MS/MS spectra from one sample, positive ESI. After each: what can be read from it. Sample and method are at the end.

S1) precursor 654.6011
TALL, 30-100%: 60.0449 [C2H6NO+], 81.0701 [C6H9+], 95.0856 [C7H11+], 262.2531 [C18H32N+], 280.2637 [C18H34NO+]
MEDIUM, 5-30%: 61.0111, 67.0546 [C5H7+], 69.0702 [C5H9+], 83.0857 [C6H11+], 97.1014 [C7H13+], 109.1015 [C8H13+], 266.2845 [C18H36N+], 297.2612, 314.2879
Assignment: Ion C40H80NO5+, likely [M+H]+ of C40H79NO5; structure open. Class: Sphingolipids. RT = 7.1 min

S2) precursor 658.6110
TALL, 30-100%: 658.6117 [precursor]
MEDIUM, 5-30%: 59.0497 [C3H7O+], 264.2692 [C18H34N+], 292.3000 [C20H38N+]
SHORT, 0-5%: 57.0341 [C3H5O+], 71.0859 [C5H11+], 89.0598, 95.0856 [C7H11+], 109.1014 [C8H13+], 133.0871, 153.8703, 290.0055, 367.8121, 377.0839
Assignment: A weak lead: Cer 41:1;O2, C41H81NO3, [M+Na]+. This ion alone may not settle the call. RT = 7.6 min

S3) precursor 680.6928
TALL, 30-100%: 250.2533 [C17H32N+]
MEDIUM, 5-30%: 59.0497 [C3H7O+], 60.0449 [C2H6NO+], 69.0703 [C5H9+], 81.0702 [C6H9+], 95.0857 [C7H11+], 238.2532 [C16H32N+], 251.2567, 264.2687 [C18H34N+], 266.2851 [C18H36N+], 268.2637 [C17H34NO+], 284.2952 [C18H38NO+], 396.4211 [C26H54NO+], 662.6863
Assignment: A weak lead: Cer 44:0;O2, C44H89NO3, [M+H]+. RT = 7.5 min

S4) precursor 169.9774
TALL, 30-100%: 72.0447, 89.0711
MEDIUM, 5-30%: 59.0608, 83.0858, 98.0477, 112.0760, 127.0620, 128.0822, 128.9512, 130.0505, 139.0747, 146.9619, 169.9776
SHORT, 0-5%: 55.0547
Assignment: Not annotated. RT = 6.9 min

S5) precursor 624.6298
TALL, 30-100%: 59.0497 [C3H7O+], 60.0449 [C2H6NO+], 67.0547 [C5H7+], 70.0655 [C4H8N+], 81.0702 [C6H9+], 95.0857 [C7H11+], 238.2533 [C16H32N+], 256.2639 [C16H34NO+], 266.2847 [C18H36N+], 284.2953 [C18H38NO+], 340.3580 [C22H46NO+], 368.3894 [C24H50NO+], 606.6191 [C40H80NO2+], 607.6229
Assignment: Probably Cer 40:0;O2, C40H81NO3, as [M+H]+. RT = 7.6 min

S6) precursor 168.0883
TALL, 30-100%: 98.0477, 125.0827 [C5H9N4+], 126.0667 [C5H8N3O+], 126.0780
MEDIUM, 5-30%: 59.0609 [C2H7N2+], 109.0764, 124.0875, 126.0860, 126.1031, 127.0508, 127.0619 [C4H7N4O+], 137.0954, 139.0746, 150.0667
Assignment: Ion C6H10N5O+, likely [M+H]+ of C6H9N5O; structure open. RT = 7.6 min.
Possible structures for C6H9N5O [M+H]+ (probability): n-cyclopropylammeline, Nc1nc(O)nc(NC2CC2)n1 (16%); 2-Amino-2,3,6,7-tetrahydro-1H-pteridin-4-one, NC1NC(=O)C2=NCCN=C2N1 (15%); other (69%)

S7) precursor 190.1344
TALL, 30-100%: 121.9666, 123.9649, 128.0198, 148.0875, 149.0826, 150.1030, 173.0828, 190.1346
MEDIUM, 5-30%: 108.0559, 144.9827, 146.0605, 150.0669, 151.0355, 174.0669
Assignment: Best ion formula, uncertain: C11H16N3+. This spectrum alone may not be enough to confirm it. RT = 7.7 min

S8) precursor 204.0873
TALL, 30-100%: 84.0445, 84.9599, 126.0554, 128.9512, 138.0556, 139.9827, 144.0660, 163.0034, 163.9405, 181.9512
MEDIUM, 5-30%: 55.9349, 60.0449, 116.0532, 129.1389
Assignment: [M+H-H2O]+ of C8H15NO6; a weak lead is N-acetylglucosamine, CC(=O)NC1C(O)OC(CO)C(O)C1O or something close to it. Much of the strong signal is not assigned to this ion. RT = 9.0 min

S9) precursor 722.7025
TALL, 30-100%: 292.3001 [C20H38N+]
MEDIUM, 5-30%: 60.0449 [C2H6NO+], 67.0546 [C5H7+], 82.0653 [C5H8N+], 95.0857 [C7H11+], 184.0740, 264.2689 [C18H34N+], 280.3001 [C19H38N+], 293.3035, 310.3110 [C20H40NO+]
SHORT, 0-5%: 57.0704 [C4H9+], 59.0496 [C3H7O+]
Assignment: Ion C46H92NO4+, likely [M+H]+ of C46H91NO4; structure open. RT = 6.8 min

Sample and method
Organism: Mus musculus
Acquired on: Q-Exactive
Sample: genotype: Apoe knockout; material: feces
Study: ApoEKO IHC mousegut
